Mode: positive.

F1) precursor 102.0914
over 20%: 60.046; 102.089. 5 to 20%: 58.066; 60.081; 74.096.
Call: Mass differences fit C3H6 to 60.046. Fragments with one fitting formula: 60.081 C3H10N+, 58.066 C3H8N+. Retention time: 0.3 min.

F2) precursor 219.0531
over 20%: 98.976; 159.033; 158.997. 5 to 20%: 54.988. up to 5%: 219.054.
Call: Reads as metal adduct ion. (p = 0.60). Retention time: 0.2 min.

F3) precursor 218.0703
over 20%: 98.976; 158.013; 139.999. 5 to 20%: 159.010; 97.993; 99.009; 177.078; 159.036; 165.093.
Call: Probably not a sample metabolite as such: calcium adduct ion, CaC7H16NO4+. (p = 0.62). Retention time: 0.2 min.

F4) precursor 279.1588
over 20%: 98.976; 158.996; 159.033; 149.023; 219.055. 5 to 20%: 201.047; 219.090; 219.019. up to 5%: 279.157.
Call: Probably not a sample metabolite as such: calcium adduct ion, CaC10H27N2O4+. (p = 0.73). Retention time: 0.2 min.

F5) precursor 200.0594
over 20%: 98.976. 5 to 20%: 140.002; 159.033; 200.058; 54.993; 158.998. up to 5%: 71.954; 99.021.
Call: Probably not a sample metabolite as such: calcium adduct ion, CaC7H14NO3+. (p = 0.58). Retention time: 0.2 min.

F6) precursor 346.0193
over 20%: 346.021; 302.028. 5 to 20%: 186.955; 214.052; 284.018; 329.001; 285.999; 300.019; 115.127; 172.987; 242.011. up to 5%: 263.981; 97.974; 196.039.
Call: Mass differences fit C2H4O2 to 285.999. Retention time: 0.4 min.

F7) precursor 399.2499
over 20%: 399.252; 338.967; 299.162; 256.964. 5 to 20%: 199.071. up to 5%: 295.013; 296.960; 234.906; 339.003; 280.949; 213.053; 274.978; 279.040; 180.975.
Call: Tentative composition C18H40O7P+. This scan alone may not settle the call. Retention time: 0.2 min.

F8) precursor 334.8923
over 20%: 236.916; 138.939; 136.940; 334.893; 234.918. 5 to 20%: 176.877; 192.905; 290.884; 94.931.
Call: Reads as inorganic or metal-containing ion. (p = 0.80). Retention time: 0.4 min.

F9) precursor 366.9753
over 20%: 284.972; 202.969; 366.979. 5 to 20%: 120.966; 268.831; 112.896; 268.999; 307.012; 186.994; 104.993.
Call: Reads as inorganic or metal-containing ion. (p = 0.80). Retention time: 0.4 min.

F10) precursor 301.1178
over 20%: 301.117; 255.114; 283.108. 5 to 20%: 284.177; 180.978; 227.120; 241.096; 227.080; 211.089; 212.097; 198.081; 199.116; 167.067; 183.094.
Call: Mass differences fit H2O to 283.108, CH2O2 to 255.114. Tentative composition C16H17N2O4+. The call may need more than this one scan. Retention time: 0.4 min.

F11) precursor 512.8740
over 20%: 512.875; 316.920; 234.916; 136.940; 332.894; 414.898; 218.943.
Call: Reads as inorganic or metal-containing ion. (p = 0.80). Retention time: 0.4 min.

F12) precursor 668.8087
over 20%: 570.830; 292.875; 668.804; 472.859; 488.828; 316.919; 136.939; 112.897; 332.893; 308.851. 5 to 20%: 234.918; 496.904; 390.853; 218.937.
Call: Reads as inorganic or metal-containing ion. (p = 0.80). Retention time: 0.4 min.

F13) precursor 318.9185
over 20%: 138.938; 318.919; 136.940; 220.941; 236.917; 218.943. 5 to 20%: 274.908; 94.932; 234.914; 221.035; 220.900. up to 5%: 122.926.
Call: Reads as inorganic or metal-containing ion. (p = 0.80). Retention time: 0.4 min.

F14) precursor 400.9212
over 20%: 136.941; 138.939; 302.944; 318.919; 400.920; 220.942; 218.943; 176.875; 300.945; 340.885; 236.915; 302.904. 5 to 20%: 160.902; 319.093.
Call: Reads as inorganic or metal-containing ion. (p = 0.80). Retention time: 0.5 min.

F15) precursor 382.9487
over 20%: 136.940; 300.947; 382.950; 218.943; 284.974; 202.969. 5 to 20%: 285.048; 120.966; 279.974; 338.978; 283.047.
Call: Reads as inorganic or metal-containing ion. (p = 0.80). Retention time: 0.4 min.

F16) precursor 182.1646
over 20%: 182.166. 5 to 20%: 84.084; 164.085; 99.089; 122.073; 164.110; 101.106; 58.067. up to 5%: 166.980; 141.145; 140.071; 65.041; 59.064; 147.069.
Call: Tentative composition C10H20N3+. The call may need more than this one scan. Retention time: 0.2 min.

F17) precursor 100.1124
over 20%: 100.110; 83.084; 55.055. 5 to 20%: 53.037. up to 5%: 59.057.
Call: Mass differences fit C2H7N to 55.055. Fragments with one fitting formula: 55.055 C4H7+. Retention time: 0.2 min.

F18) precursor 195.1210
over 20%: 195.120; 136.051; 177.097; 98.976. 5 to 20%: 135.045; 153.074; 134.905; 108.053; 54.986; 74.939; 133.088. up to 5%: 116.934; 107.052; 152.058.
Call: Mass differences fit C3H6 to 153.074. The ion is C11H16NO2+. The selected precursor is its M+1 isotope peak. Retention time: 0.1 min.

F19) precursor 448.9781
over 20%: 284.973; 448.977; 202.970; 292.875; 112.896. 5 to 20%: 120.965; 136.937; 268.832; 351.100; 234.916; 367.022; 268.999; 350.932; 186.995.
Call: Reads as inorganic or metal-containing ion. (p = 0.80). Retention time: 0.4 min.

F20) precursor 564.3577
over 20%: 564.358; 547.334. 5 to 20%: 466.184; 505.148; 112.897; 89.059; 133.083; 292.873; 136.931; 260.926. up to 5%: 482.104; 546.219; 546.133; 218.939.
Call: Mass differences fit NH3 to 547.334. Fragments with one fitting formula: 89.059 C4H9O2+. Retention time: 0.4 min.

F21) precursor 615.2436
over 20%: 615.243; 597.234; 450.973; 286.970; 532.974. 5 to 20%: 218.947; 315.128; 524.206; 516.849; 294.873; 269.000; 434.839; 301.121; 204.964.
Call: Mass differences fit H2O to 597.234. C33H35N4O8+; most likely C33H34N4O8 as [M+H]+. No structure assigned. Retention time: 0.4 min.

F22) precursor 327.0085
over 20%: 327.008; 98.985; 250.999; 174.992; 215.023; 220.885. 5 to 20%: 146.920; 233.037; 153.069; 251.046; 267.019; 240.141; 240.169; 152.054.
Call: Tentative composition C9H19Cl3O4P+. This scan alone may not settle the call. Retention time: 0.1 min.

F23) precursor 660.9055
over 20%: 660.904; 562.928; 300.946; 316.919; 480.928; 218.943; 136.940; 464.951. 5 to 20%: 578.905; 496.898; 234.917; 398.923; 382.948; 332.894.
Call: Reads as inorganic or metal-containing ion. (p = 0.80). Retention time: 0.4 min.

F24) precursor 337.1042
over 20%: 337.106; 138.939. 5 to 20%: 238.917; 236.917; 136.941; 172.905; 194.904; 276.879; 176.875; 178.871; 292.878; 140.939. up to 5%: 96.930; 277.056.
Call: Tentative composition C18H18NaO5+. Another ion of the same compound would help confirm this. Retention time: 0.4 min.

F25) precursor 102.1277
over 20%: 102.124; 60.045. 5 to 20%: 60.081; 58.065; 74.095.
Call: Mass differences fit C3H6 to 60.081. Fragments with one fitting formula: 60.081 C3H10N+, 58.065 C3H8N+. Retention time: 0.1 min.

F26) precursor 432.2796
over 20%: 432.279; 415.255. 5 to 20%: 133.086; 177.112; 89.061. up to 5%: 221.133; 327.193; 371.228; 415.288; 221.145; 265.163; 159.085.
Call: Mass differences fit NH3 to 415.255. Tentative composition C18H42NO10+. The call may need more than this one scan. (p = 0.55). Retention time: 0.4 min.
Structure candidates for C18H38O10 [M+NH4]+, most likely first: Nonaethylene glycol, OCCOCCOCCOCCOCCOCCOCCOCCOCCO 41% | none of these 59%

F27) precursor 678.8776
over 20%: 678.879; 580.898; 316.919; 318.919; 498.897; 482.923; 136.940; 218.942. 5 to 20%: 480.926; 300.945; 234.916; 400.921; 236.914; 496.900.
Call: Reads as inorganic or metal-containing ion. (p = 0.80). Retention time: 0.4 min.

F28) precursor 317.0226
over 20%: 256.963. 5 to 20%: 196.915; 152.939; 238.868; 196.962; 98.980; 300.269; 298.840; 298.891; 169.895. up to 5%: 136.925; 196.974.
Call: Reads as inorganic or metal-containing ion. (p = 0.65). Retention time: 0.2 min.

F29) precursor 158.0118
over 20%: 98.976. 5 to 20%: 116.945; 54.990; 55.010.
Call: Reads as inorganic or metal-containing ion. (p = 0.65). Retention time: 0.2 min.

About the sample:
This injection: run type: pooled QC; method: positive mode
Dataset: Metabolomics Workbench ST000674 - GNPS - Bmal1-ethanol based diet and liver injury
